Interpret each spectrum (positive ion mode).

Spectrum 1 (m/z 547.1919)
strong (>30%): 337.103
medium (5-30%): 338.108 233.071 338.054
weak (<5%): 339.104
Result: Ranked ion formulas (unconfirmed): C26H31N2O11+ 0.08. RT = 1.5 min

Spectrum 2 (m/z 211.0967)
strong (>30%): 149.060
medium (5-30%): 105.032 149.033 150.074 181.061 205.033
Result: Likely 2-(2-Hydroxyethoxy)ethyl benzoate, O=C(OCCOCCO)c1ccccc1 (C11H14O4, [M+H]+). Class: Benzene and substituted derivatives. A better scan would help confirm this. Confidence 0.77. RT = 1.5 min.
Chance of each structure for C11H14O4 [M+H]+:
2-(2-Hydroxyethoxy)ethyl benzoate, O=C(OCCOCCO)c1ccccc1 (0.77)
other (0.23)
Peaks:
m/z 149.060 C9H9O2+ (piece *CCOC(=O)c1ccccc1)

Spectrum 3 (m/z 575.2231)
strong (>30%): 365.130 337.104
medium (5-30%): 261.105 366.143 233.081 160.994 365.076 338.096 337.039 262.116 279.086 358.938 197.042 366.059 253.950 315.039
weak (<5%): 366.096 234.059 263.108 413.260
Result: C31H36NaO9+; most likely C31H36O9 as [M+Na]+. No structure assigned. Confidence 0.76. RT = 1.6 min.
Peaks:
m/z 233.081 C13H13O4+
m/z 197.042 C7H10NaO5+
m/z 160.994 CH5O9+

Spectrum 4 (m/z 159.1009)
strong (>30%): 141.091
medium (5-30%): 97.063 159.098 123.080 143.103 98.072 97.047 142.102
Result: C8H15O3+; most likely C8H14O3 as [M+H]+. No structure assigned. A better scan would help confirm this. Confidence 0.88. RT = 1.6 min.
Peaks:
m/z 141.091 C8H13O2+
m/z 123.080 C8H11O+
m/z 97.063 C6H9O+

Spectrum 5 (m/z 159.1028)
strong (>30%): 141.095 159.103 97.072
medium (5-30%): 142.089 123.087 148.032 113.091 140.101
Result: Ion formula C8H15O3+; adduct and structure open. A better scan would help confirm this. RT = 1.6 min

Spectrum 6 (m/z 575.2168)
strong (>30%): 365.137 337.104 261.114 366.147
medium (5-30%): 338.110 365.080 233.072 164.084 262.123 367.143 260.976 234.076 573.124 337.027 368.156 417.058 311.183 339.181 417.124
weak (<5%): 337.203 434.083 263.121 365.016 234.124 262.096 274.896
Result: C31H36NaO9+; most likely C31H36O9 as [M+Na]+. No structure assigned. A better scan would help confirm this. Confidence 0.74. RT = 1.6 min.
Peaks:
m/z 417.058 C21H14NaO8+
m/z 367.143 C18H23O8+
m/z 261.114 C15H17O4+

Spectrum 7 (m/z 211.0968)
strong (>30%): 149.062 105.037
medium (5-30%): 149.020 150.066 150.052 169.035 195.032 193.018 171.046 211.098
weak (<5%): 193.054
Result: Ion formula C11H15O4+; adduct and structure open. A better scan would help confirm this. Some main peaks are unassigned, so the spectrum may be mixed. RT = 1.6 min

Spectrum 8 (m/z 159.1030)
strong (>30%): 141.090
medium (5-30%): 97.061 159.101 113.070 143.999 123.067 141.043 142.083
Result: C8H15O3+; most likely C8H14O3 as [M+H]+. No structure assigned. Confidence 0.74. RT = 1.6 min.
Peaks:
m/z 159.101 C8H15O3+ (precursor)
m/z 141.090 C8H13O2+

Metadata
Species: Homo sapiens
Mass spectrometer: maXis
Study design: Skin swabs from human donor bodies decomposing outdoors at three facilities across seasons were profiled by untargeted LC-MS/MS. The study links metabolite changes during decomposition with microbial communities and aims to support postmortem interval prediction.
Sample: method: reverse phase C18, positive ESI, maXis II; treatment: decomposition of donor body outdoors; material: skin swab; clinical group: deceased; extract: 80% methanol
Dataset: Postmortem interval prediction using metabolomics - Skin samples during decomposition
